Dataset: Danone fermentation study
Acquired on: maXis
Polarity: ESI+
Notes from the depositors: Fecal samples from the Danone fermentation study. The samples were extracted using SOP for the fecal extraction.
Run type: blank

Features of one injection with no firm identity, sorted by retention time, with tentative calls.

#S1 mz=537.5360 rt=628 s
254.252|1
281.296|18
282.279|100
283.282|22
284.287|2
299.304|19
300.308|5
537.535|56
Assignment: Tentatively N-[2-(hexadecanoylamino)ethyl]hexadecanamide, CCCCCCCCCCCCCCCC(=O)NCCNC(=O)CCCCCCCCCCCCCCC or a related isomer (C34H68N2O2, [M+H]+). Likely class: Fatty Acyls.
Ranked candidates for C34H68N2O2 [M+H]+: N-[2-(hexadecanoylamino)ethyl]hexadecanamide, CCCCCCCCCCCCCCCC(=O)NCCNC(=O)CCCCCCCCCCCCCCC (0.68); none of these (0.32)

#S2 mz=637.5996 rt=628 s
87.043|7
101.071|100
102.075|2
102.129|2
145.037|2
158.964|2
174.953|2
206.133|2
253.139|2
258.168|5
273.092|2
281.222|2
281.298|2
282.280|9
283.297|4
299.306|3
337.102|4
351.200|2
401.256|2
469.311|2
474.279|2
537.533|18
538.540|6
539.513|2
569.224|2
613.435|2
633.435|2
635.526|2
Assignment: Reads as inorganic or metal-containing ion. This scan alone may not settle the call.

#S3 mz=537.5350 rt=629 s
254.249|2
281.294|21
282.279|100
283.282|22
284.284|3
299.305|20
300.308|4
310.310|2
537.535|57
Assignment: Tentatively N-[2-(hexadecanoylamino)ethyl]hexadecanamide, CCCCCCCCCCCCCCCC(=O)NCCNC(=O)CCCCCCCCCCCCCCC or a related isomer (C34H68N2O2, [M+H]+). Likely class: Fatty Acyls.
Ranked candidates for C34H68N2O2 [M+H]+: N-[2-(hexadecanoylamino)ethyl]hexadecanamide, CCCCCCCCCCCCCCCC(=O)NCCNC(=O)CCCCCCCCCCCCCCC (0.68); none of these (0.32)

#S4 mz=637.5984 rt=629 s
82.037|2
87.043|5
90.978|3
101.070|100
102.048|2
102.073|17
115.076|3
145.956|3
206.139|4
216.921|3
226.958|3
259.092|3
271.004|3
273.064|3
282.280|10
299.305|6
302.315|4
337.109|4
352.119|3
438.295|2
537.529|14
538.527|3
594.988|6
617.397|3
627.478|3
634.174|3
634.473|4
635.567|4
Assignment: Reads as inorganic or metal-containing ion. This scan alone may not settle the call.

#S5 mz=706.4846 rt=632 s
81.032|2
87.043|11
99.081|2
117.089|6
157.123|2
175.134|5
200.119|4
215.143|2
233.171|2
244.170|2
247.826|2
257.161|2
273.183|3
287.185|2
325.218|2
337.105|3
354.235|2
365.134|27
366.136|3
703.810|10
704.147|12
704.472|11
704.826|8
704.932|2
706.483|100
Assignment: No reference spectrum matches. No formula scored well. Fragments with one fitting formula: 99.081 C6H11O+, 87.043 C4H7O2+.

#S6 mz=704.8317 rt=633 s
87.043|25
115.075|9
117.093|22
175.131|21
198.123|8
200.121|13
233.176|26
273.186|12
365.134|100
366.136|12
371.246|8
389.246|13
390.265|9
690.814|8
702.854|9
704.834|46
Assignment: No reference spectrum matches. No formula scored well. Fragments with one fitting formula: 115.075 C6H11O2+, 87.043 C4H7O2+.

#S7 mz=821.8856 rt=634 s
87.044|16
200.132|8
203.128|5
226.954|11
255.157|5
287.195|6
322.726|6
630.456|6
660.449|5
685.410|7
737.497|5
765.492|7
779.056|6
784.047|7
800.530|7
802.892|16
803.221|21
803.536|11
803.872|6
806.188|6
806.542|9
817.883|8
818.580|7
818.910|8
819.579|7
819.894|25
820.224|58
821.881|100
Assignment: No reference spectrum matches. No formula scored well. Mass differences fit H2O to 803.872. Fragments with one fitting formula: 87.044 C4H7O2+.

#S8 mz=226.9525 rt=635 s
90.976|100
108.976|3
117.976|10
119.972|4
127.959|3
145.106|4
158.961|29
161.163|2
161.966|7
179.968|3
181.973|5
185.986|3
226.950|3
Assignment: Reads as inorganic or metal-containing ion.

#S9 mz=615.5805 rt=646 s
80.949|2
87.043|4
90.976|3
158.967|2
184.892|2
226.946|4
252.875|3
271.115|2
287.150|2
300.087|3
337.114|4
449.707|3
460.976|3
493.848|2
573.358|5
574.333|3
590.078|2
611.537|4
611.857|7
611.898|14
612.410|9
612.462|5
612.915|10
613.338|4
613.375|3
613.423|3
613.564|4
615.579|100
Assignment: Tentative composition C38H76N2NaO2+. This ion alone may not settle the call.

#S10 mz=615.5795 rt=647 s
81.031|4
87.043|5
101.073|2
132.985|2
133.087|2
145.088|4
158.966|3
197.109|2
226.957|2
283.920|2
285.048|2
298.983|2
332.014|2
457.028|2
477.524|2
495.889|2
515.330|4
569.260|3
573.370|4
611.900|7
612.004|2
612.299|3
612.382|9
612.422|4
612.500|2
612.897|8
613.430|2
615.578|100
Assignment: Tentative composition C38H76N2NaO2+. This ion alone may not settle the call.

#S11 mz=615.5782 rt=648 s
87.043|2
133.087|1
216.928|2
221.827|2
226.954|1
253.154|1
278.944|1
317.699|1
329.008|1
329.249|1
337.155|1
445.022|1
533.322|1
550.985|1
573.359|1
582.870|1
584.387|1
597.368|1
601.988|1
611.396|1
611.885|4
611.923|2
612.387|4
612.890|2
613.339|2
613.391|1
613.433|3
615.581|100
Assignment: Tentative composition C38H76N2NaO2+. This ion alone may not settle the call.

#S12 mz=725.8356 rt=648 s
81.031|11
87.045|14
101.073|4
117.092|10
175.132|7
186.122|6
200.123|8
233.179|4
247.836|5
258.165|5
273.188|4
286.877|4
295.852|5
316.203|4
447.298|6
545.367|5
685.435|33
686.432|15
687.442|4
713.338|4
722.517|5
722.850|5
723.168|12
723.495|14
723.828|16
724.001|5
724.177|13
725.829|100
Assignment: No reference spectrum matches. No formula scored well. Fragments with one fitting formula: 117.092 C6H13O2+, 87.045 C4H7O2+.

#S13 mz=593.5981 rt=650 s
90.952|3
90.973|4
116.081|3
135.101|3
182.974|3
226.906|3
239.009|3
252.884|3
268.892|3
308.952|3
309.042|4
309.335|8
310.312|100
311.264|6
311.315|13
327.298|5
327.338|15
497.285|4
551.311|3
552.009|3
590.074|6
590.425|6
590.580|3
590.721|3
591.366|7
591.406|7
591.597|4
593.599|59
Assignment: Ion C38H77N2O2+, likely [M+H]+ of C38H76N2O2; structure open. Likely class: Fatty Acyls.
Ranked candidates for C38H76N2O2 [M+H]+: CCCCCCCCCCCCCCCCCC(=O)NCCNC(=O)CCCCCCCCCCCCCCCCC (0.42); CC(C)CCCCCCCCCCCCCCC(=O)NCCNC(=O)CCCCCCCCCCCCCCC(C)C (0.13); none of these (0.45)

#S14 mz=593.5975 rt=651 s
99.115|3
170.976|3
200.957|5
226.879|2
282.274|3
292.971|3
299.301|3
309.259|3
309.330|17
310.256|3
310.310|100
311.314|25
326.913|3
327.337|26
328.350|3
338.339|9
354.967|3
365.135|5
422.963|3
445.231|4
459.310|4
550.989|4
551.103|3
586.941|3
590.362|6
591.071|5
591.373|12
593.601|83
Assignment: Tentatively CCCCCCCCCCCCCCCCCC(=O)NCCNC(=O)CCCCCCCCCCCCCCCCC or a related isomer (C38H76N2O2, [M+H]+). This scan alone may not settle the call.
Ranked candidates for C38H76N2O2 [M+H]+: CCCCCCCCCCCCCCCCCC(=O)NCCNC(=O)CCCCCCCCCCCCCCCCC (0.66); CC(C)CCCCCCCCCCCCCCC(=O)NCCNC(=O)CCCCCCCCCCCCCCC(C)C (0.06); none of these (0.28)

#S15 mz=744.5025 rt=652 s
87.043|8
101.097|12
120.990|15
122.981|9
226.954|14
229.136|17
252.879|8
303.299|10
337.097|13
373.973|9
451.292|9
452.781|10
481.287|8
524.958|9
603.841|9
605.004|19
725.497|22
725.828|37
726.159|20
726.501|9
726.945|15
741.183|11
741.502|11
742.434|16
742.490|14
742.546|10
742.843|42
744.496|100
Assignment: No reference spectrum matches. No formula scored well. Fragments with one fitting formula: 101.097 C6H13O+, 87.043 C4H7O2+.

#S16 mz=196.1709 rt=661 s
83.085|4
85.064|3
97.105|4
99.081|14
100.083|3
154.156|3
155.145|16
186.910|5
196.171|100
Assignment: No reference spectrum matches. No formula scored well. Fragments with one fitting formula: 99.081 C6H11O+, 83.085 C6H11+.

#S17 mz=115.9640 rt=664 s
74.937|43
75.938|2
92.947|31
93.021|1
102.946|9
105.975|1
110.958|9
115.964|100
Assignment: Reads as inorganic or metal-containing ion.

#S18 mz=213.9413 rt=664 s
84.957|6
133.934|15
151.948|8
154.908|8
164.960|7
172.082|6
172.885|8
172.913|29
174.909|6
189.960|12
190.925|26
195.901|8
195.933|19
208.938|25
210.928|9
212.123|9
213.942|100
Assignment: Reads as inorganic or metal-containing ion.

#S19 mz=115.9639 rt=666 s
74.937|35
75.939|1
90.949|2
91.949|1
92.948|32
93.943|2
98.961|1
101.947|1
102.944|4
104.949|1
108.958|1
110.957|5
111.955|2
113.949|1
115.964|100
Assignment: Reads as inorganic or metal-containing ion.
